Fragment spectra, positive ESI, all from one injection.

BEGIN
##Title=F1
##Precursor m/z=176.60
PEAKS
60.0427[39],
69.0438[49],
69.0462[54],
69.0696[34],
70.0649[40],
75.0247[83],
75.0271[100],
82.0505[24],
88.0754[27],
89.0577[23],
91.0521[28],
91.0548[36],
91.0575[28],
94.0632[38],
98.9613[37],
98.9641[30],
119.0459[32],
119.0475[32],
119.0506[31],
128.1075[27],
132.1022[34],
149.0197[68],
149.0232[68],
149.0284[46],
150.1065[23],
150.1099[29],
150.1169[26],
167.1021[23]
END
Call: Unknown. It comes off at 16.7 min.

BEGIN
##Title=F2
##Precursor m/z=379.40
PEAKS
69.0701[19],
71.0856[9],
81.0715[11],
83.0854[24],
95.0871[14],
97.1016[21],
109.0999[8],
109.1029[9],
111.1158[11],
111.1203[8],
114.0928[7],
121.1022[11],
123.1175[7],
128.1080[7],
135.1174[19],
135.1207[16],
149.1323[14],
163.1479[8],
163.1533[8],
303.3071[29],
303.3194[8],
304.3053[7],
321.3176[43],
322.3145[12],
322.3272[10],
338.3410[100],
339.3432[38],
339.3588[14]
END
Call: Low-mass fragments fit 163.1479 C12H19+, 149.1323 C11H17+, 135.1174 C10H15+, 97.1016 C7H13+, 83.0854 C6H11+, 71.0856 C5H11+, 69.0701 C5H9+. It comes off at 16.7 min.

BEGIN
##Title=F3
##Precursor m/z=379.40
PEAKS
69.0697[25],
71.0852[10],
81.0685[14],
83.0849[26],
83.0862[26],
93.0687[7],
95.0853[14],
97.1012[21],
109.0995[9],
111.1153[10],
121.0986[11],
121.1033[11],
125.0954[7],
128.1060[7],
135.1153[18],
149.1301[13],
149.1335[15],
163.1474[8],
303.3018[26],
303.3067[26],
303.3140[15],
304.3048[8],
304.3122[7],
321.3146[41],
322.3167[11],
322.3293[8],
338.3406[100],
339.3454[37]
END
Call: Low-mass fragments fit 97.1012 C7H13+, 95.0853 C7H11+, 71.0852 C5H11+, 69.0697 C5H9+. It comes off at 16.7 min.

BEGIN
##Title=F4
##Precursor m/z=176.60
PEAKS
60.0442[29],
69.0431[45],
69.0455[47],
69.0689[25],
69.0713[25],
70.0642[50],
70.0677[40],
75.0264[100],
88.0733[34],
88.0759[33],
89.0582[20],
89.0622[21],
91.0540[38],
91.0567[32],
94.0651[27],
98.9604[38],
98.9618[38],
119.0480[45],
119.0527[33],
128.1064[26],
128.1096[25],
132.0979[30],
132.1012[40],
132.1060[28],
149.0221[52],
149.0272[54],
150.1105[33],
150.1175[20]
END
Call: No annotation. It comes off at 16.7 min.

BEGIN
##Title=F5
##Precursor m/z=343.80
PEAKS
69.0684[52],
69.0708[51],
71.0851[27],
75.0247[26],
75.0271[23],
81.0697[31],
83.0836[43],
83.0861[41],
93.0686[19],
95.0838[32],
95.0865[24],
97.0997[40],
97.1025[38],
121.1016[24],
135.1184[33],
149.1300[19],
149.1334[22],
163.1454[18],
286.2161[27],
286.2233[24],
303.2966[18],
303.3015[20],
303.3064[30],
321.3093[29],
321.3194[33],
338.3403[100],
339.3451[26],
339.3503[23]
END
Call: Low-mass fragments fit 121.1016 C9H13+, 81.0697 C6H9+, 71.0851 C5H11+. It comes off at 16.7 min.

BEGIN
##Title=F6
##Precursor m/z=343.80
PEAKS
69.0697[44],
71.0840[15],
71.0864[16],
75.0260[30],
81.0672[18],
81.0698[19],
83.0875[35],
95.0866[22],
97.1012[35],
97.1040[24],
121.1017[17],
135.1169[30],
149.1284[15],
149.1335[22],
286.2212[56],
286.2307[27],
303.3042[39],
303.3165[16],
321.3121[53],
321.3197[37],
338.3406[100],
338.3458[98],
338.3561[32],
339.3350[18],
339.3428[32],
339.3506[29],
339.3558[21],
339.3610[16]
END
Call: Low-mass fragments fit 135.1169 C10H15+, 121.1017 C9H13+, 97.1012 C7H13+, 81.0698 C6H9+, 69.0697 C5H9+. It comes off at 16.7 min.

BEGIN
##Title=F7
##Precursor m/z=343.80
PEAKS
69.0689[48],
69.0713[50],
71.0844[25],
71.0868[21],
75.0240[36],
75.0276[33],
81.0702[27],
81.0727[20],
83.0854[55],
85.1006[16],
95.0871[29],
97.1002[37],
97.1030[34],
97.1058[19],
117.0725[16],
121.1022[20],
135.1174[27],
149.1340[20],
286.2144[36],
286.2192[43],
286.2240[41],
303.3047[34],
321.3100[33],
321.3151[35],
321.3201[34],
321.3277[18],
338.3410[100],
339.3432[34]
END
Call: Low-mass fragments fit 135.1174 C10H15+, 83.0854 C6H11+, 81.0702 C6H9+. It comes off at 16.7 min.

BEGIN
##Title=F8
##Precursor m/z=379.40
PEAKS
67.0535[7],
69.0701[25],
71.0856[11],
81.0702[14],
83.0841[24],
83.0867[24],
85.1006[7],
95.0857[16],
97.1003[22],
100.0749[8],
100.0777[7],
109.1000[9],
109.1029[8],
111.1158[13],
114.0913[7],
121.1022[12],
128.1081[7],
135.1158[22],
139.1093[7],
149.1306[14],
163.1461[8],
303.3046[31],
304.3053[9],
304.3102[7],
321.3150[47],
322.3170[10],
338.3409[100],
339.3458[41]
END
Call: Low-mass fragments fit 114.0913 C6H12NO+, 95.0857 C7H11+, 81.0702 C6H9+, 71.0856 C5H11+, 69.0701 C5H9+. It comes off at 16.7 min.

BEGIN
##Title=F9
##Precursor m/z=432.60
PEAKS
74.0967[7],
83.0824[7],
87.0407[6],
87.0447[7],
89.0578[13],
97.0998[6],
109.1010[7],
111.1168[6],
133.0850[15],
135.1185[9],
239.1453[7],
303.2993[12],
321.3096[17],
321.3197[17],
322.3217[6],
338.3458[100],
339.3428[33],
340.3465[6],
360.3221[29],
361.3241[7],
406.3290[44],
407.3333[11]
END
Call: Low-mass fragments fit 111.1168 C8H15+, 109.1010 C8H13+, 74.0967 C4H12N+. It comes off at 16.7 min.

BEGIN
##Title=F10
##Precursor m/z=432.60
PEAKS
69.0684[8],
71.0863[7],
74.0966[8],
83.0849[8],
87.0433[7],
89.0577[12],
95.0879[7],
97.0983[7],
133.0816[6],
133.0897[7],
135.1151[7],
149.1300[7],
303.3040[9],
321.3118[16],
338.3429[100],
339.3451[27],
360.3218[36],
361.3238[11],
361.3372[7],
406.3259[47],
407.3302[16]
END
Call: Low-mass fragments fit 74.0966 C4H12N+. It comes off at 16.7 min.

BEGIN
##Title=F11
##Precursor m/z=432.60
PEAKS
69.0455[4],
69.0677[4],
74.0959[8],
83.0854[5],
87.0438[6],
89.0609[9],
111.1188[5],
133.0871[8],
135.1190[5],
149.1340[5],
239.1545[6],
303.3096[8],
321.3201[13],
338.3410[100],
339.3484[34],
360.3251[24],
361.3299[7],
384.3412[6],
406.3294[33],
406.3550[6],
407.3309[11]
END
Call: Low-mass fragments fit 87.0438 C4H7O2+, 83.0854 C6H11+. It comes off at 16.7 min.

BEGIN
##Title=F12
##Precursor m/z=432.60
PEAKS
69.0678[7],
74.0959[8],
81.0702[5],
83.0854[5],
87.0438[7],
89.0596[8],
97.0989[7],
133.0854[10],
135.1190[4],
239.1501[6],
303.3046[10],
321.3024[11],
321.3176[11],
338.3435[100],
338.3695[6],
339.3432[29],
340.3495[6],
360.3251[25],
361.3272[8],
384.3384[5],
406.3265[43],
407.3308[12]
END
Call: Low-mass fragments fit 89.0596 C4H9O2+, 87.0438 C4H7O2+, 83.0854 C6H11+. It comes off at 16.7 min.

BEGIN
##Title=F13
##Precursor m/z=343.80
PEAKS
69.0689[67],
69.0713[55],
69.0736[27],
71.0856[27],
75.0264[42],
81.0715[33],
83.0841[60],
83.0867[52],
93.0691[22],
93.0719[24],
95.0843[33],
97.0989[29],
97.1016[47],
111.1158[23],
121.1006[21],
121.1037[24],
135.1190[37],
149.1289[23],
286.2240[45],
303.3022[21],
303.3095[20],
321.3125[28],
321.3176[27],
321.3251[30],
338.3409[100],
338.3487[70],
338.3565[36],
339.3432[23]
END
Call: Low-mass fragments fit 97.1016 C7H13+, 71.0856 C5H11+. It comes off at 16.7 min.

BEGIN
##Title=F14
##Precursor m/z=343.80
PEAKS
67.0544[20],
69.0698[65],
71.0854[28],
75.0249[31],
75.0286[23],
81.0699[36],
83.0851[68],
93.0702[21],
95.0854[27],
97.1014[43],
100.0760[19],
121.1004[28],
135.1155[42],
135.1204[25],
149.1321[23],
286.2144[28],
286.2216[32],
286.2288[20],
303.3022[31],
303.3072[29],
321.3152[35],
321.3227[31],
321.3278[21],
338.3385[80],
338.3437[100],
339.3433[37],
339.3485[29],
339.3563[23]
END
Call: Low-mass fragments fit 100.0760 C5H10NO+, 97.1014 C7H13+, 95.0854 C7H11+, 93.0702 C7H9+, 81.0699 C6H9+, 71.0854 C5H11+, 69.0698 C5H9+, 67.0544 C5H7+. It comes off at 16.7 min.

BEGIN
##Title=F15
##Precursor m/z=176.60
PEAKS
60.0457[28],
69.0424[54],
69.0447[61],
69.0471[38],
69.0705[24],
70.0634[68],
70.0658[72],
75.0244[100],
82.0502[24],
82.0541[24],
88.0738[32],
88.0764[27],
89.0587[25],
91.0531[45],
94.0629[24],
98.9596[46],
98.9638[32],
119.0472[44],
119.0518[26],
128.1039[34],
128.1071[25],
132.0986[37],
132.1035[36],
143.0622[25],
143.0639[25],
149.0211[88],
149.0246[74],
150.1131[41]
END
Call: Not annotated. It comes off at 16.7 min.

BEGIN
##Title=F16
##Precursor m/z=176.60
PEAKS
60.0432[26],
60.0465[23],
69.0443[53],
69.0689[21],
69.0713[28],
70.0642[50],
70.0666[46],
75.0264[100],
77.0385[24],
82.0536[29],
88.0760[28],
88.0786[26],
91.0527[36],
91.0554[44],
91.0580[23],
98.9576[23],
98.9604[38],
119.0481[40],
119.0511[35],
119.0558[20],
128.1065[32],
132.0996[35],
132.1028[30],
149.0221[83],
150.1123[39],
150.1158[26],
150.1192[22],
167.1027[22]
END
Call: No annotation. It comes off at 16.7 min.

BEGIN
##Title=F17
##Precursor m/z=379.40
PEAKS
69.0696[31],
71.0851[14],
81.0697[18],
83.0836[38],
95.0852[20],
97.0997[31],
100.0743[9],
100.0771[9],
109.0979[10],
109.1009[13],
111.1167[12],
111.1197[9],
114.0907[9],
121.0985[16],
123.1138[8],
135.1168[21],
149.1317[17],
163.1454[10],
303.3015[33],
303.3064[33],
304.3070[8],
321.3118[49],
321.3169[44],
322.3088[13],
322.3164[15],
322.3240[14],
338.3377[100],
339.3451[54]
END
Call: Low-mass fragments fit 135.1168 C10H15+, 111.1167 C8H15+, 109.1009 C8H13+, 95.0852 C7H11+, 81.0697 C6H9+, 71.0851 C5H11+, 69.0696 C5H9+. It comes off at 16.7 min.

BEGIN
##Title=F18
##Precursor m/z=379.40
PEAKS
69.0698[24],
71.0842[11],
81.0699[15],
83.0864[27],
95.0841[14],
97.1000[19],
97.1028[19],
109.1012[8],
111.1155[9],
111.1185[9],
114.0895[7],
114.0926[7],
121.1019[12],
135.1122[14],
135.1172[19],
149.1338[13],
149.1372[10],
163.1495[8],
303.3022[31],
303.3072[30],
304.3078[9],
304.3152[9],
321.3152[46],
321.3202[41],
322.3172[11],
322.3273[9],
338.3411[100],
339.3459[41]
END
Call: Low-mass fragments fit 135.1172 C10H15+, 109.1012 C8H13+, 81.0699 C6H9+, 69.0698 C5H9+. It comes off at 16.7 min.

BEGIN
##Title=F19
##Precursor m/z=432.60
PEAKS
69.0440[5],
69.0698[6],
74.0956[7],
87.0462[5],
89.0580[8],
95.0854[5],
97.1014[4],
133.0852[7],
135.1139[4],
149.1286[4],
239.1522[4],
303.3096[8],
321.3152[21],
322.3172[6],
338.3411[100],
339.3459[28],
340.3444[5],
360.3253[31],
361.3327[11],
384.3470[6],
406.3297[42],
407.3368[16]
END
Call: Low-mass fragments fit 95.0854 C7H11+, 69.0698 C5H9+. It comes off at 16.7 min.

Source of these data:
Organism listed for the study: Water
Material: drinking water passive sampler extract
Method: in-house method, reversed-phase LC-HRMS
Repository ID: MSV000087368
